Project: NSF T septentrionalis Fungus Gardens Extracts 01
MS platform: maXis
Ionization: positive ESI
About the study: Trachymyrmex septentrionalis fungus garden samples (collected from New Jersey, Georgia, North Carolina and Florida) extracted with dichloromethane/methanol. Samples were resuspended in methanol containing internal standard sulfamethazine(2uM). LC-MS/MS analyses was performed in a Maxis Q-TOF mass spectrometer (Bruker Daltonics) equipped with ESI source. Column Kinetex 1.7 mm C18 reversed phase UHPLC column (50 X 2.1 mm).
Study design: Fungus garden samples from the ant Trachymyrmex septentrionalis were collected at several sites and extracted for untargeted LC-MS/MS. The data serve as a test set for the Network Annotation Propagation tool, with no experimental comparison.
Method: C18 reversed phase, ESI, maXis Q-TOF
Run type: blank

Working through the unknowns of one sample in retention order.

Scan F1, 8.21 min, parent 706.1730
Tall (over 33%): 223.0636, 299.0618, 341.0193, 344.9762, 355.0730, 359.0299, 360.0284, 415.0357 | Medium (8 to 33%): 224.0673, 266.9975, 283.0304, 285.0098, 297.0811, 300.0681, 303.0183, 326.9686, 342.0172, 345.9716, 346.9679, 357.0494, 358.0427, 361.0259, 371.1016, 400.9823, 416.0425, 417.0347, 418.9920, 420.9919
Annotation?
Likely siloxane background ion. Confidence 0.95.

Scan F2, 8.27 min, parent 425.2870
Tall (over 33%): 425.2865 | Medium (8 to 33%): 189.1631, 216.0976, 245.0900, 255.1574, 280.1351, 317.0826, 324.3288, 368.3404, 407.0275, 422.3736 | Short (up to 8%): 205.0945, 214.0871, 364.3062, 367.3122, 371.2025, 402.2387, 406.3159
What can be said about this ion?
Ion formula probably C22H42NaO6+. This ion alone may not settle the call.

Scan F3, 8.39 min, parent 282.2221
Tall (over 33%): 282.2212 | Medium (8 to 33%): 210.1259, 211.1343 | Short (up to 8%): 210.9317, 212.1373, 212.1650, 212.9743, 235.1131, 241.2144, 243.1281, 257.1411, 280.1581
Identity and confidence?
Ion formula probably C20H28N+.

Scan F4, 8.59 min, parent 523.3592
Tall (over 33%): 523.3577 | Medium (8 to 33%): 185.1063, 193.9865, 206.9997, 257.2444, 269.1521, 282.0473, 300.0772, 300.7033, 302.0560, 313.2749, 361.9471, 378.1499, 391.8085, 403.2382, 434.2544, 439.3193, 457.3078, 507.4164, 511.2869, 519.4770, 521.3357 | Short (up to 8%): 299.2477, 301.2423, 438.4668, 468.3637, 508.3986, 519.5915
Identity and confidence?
Ion formula probably C28H52NaO7+. This ion alone may not settle the call.

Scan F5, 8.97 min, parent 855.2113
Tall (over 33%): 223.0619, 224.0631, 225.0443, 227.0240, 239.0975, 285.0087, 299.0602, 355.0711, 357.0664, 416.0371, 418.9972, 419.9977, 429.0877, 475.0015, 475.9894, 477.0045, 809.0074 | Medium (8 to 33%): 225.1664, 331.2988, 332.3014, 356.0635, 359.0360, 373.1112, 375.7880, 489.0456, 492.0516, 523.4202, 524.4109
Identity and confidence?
Ion formula probably C42H40NaO18+. A better scan would help confirm this.

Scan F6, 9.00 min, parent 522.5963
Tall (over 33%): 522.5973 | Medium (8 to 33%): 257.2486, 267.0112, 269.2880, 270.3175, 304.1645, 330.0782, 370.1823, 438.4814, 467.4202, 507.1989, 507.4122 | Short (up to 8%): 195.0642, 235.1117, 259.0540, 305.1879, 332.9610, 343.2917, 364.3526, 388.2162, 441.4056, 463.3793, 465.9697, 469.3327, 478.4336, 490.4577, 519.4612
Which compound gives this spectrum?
Ion formula probably C36H76N+.

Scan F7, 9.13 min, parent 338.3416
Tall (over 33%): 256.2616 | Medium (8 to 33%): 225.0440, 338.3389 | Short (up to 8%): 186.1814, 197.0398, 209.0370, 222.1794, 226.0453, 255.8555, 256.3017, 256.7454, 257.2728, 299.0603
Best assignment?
Ion formula C22H44NO+; adduct and structure open. A better scan would help confirm this.

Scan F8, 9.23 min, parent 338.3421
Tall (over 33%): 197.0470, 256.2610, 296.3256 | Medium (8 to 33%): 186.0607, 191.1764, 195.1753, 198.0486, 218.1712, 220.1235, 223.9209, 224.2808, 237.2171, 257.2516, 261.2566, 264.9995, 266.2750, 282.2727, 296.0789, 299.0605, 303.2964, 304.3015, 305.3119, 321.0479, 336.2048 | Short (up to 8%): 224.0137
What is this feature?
Ion formula C22H44NO+; adduct and structure open. A better scan would help confirm this. Much of the strong signal is not assigned to this ion.
